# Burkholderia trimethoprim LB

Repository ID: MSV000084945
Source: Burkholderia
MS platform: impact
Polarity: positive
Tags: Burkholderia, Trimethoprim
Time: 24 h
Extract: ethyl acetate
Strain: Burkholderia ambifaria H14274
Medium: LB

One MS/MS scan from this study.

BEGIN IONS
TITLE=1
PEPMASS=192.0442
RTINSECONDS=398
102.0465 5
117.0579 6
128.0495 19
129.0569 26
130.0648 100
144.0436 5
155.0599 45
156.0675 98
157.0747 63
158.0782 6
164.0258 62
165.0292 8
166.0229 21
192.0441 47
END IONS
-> Precursor loses HCl to 156.0675. Low-mass fragments fit 130.0648 C9H8N+, 128.0495 C9H6N+.
